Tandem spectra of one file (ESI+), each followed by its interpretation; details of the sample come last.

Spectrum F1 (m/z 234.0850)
174.077 100 C8H11N2NaO+•
216.124 45
146.060 24 C9H8NO+ loss of H5N2NaO2
144.068 21 C9H8N2+•
160.062 19 C7H9N2NaO+•
131.060 17 C8H7N2+ loss of CH6NNaO3
109.076 16 C6H9N2+ loss of C3H4NNaO3
170.071 15
178.228 13
137.059 13 C8H9O2+ loss of CH4N3NaO
216.088 11
171.055 10
56.965 10
84.960 10
188.071 10
173.070 9 C8H10N2NaO+ loss of CH3NO2
190.050 9
111.044 8 C6H7O2+ loss of C3H6N3NaO
174.969 8
134.060 8 C8H8NO+ loss of CH5N2NaO2
118.065 7 C8H8N+ loss of CH5N2NaO3
209.009 7
Ion formula probably C9H13N3NaO3+. CE 40.

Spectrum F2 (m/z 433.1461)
125.071 100 C6H9N2O+
257.113 65 C11H17N2O5+ loss of C6H8O6
290.134 35
415.181 23
289.130 16
141.018 15 C6H5O4+
241.119 13 C11H17N2O4+ loss of C6H8O7
239.103 13 C11H15N2O4+ loss of C6H10O7
240.087 11 C11H14NO5+ loss of C6H11NO6
98.984 9
416.119 9 C17H22NO11+ loss of NH3
433.146 8 C17H25N2O11+ (precursor)
139.087 7 C7H11N2O+
336.139 6
159.029 6 C6H7O5+
108.045 6 C6H6NO+
167.082 6 C8H11N2O2+
226.996 6
85.029 4 C4H5O2+
285.103 4
165.066 4 C8H9N2O2+
313.022 4
C17H25N2O11+; most likely C17H24N2O11 as [M+H]+. No structure assigned. Class: Organooxygen compounds. CE 30.
Chance of each structure for C17H24N2O11 [M+H]+: NC(=O)C1=CN(C2OC(COC3OC(C(=O)O)C(O)C(O)C3O)C(O)C2O)C=CC1 (in silico), p=0.10; something else, p=0.90

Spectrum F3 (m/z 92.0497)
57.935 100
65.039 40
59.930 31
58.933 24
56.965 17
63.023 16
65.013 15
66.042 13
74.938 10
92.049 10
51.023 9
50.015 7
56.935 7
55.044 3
The ion is C6H6N+. Possibly formed in the source. Some main peaks are unassigned, so the spectrum may be mixed. CE 60.

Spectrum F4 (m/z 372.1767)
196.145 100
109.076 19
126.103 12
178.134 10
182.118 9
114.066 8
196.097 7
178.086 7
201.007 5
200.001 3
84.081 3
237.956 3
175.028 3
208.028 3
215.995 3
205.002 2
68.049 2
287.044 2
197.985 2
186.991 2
Mass differences fit C6H8O6 to 196.145. Fragments with one fitting formula: 126.103 C6H12N3+, 114.066 C4H8N3O+, 109.076 C6H9N2+. Candidate ion formulas, none certain: C16H26N3O7+ (score 0.42, explains 68%). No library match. CE 30.

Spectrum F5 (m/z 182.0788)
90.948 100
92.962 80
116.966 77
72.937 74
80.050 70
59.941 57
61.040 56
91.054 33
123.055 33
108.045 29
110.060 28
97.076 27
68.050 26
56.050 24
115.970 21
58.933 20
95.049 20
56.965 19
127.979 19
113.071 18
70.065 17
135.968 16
Fragments with one fitting formula: 123.055 C6H7N2O+, 113.071 C5H9N2O+, 110.060 C6H8NO+, 108.045 C6H6NO+, 70.065 C4H8N+, 68.050 C4H6N+, 56.050 C3H6N+. Possible markers: 70.065 (proline immonium). No formula scored well. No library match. CE 60.

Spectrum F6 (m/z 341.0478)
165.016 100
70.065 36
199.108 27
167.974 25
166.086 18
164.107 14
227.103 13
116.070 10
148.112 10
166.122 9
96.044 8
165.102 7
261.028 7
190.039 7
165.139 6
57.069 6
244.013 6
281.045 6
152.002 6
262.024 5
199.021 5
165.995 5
Mass differences fit C6H8O6 to 165.016. Fragments with one fitting formula: 70.065 C4H8N+, 57.069 C4H9+. Possible markers: 70.065 (proline immonium). Candidate ion formulas, none certain: C10H17N2O7S2+ (score 0.43, explains 67%). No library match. CE 30.

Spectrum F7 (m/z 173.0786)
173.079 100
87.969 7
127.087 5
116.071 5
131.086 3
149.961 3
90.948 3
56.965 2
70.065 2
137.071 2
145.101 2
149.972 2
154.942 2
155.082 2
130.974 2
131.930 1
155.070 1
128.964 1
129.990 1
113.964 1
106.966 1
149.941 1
Fragments with one fitting formula: 127.087 C6H11N2O+, 116.071 C5H10NO2+, 70.065 C4H8N+. Possible markers: 70.065 (proline immonium). No formula scored well. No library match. CE 20.

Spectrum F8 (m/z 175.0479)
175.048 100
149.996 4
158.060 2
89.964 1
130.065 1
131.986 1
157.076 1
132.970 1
No formula scored well. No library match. CE 10.

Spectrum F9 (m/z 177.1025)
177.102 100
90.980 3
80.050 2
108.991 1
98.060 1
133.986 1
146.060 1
The ion is C10H13N2O+. CE 15.

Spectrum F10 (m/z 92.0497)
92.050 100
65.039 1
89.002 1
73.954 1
The ion is C6H6N+. Possibly formed in the source. CE 10.

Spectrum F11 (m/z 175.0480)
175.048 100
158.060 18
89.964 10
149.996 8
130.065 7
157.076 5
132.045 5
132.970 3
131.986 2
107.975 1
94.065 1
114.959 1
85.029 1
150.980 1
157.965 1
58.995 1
No formula scored well. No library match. CE 15.

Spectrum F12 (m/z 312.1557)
100.076 100 C5H10NO+
169.134 8 C9H17N2O+ loss of C5H5NO4
136.076 3
84.081 3
58.065 3
72.045 2
180.102 2
The ion is C14H22N3O5+. This scan alone may not settle the call. CE 60.

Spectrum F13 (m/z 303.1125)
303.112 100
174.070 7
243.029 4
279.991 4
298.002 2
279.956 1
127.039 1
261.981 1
Ion formula probably C11H19N4O4S+. This scan alone may not settle the call. CE 10.

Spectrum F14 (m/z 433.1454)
125.071 100 C6H9N2O+
433.146 85 C17H25N2O11+ (precursor)
257.114 54 C11H17N2O5+ loss of C6H8O6
241.119 14 C11H17N2O4+ loss of C6H8O7
415.181 12
416.120 11 C17H22NO11+ loss of NH3
239.103 10 C11H15N2O4+ loss of C6H10O7
141.018 9 C6H5O4+
290.134 6
415.094 6
71.086 6 C5H11+
85.101 6 C6H13+
257.007 6
226.996 5
57.070 4 C4H9+
98.984 4
139.087 3
C17H25N2O11+; most likely C17H24N2O11 as [M+H]+. No structure assigned. Class: Organooxygen compounds. CE 20.
Chance of each structure for C17H24N2O11 [M+H]+: NC(=O)C1=CN(C2OC(COC3OC(C(=O)O)C(O)C(O)C3O)C(O)C2O)C=CC1 (in silico), p=0.10; something else, p=0.90

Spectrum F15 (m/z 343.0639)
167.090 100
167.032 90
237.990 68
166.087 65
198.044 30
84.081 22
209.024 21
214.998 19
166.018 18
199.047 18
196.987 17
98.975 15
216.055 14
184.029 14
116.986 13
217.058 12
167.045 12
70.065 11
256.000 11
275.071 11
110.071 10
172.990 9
Mass differences fit C6H8O6 to 167.032. Fragments with one fitting formula: 110.071 C5H8N3+, 84.081 C5H10N+, 70.065 C4H8N+. Possible markers: 84.081 (lysine or pipecolate immonium). No formula scored well. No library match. CE 40.

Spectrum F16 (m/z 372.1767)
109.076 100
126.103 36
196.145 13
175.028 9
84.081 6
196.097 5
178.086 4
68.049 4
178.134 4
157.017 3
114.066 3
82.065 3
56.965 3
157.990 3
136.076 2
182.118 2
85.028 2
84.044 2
Mass differences fit C6H8O6 to 196.145. Fragments with one fitting formula: 126.103 C6H12N3+, 109.076 C6H9N2+, 84.081 C5H10N+. Candidate ion formulas, none certain: C16H26N3O7+ (score 0.37, explains 79%). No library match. CE 50.

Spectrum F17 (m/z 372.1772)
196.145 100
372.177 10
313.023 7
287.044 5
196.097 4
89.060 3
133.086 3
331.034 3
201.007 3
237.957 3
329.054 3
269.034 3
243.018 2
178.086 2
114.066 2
Mass differences fit C6H8O6 to 196.145. Candidate ion formulas, none certain: C16H26N3O7+ (score 0.21, explains 48%). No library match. CE 20.

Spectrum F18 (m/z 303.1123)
303.112 100 C11H19N4O4S+ (precursor)
174.070 35 C6H12N3OS+ loss of C5H7NO3
243.029 12
217.050 4
261.040 2
199.039 2
279.991 2
262.000 1
261.102 1
127.039 1
236.020 1
114.066 1
279.956 1
172.054 1
Ion formula probably C11H19N4O4S+. This scan alone may not settle the call. CE 15.

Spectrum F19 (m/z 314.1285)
61.011 100 C2H5S+
151.062 82 C6H7N4O+ loss of C6H13NO2S
109.076 79 C6H9N2+
136.063 62 C5H6N5+ loss of C7H14O3S
119.016 54 C4H7O2S+ loss of C8H13N5O
87.044 45 C4H7O2+
147.048 32 C6H11O2S+ loss of C6H9N5O
138.092 24 C8H12NO+ loss of C4H8N4O2S
73.011 24 C3H5S+
152.057 20 C5H6N5O+ loss of C7H14O2S
153.041 15 C5H5N4O2+ loss of C7H15NOS
110.035 15 C4H4N3O+
70.065 15 C4H8N+
100.076 14 C5H10NO+
101.006 14 C4H5OS+
181.990 12
126.103 12 C6H12N3+ loss of C6H8N2O3S
69.034 11 C4H5O+
114.066 9 C4H8N3O+
182.129 9 C9H16N3O+ loss of C3H4N2O2S
56.965 9
68.049 8 C4H6N+
Ion formula probably C12H20N5O3S+. CE 60.

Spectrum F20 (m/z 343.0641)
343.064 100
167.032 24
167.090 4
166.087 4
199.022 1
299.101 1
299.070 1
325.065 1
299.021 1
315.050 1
Mass differences fit C6H8O6 to 167.032. No formula scored well. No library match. CE 10.

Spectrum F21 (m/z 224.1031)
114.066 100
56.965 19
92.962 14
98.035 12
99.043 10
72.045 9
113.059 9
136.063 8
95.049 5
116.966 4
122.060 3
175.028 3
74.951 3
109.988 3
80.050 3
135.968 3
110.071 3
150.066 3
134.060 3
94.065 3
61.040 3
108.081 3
Candidate ion formulas, none certain: C10H14N3O3+ (score 0.90, explains 69%). The first would be C10H13N3O3 as [M+H]+. Assuming C10H14N3O3+: assigned ions: 114.066 C4H8N3O+, 98.035 C3H4N3O+, 95.049 C6H7O+, 72.045 C3H6NO+. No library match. CE 60.

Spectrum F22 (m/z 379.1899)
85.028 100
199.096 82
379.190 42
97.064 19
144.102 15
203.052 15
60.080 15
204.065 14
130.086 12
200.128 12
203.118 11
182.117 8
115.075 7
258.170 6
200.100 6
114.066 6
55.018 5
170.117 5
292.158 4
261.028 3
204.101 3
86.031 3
Fragments with one fitting formula: 97.064 C6H9O+, 85.028 C4H5O2+, 60.080 C3H10N+. Possible markers: 85.028 (the acylcarnitine marker). Candidate ion formulas, none certain: C16H31N2O6S+ (score 0.22, explains 67%). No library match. CE 30.

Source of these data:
Organism listed for the study: Homo sapiens
Project: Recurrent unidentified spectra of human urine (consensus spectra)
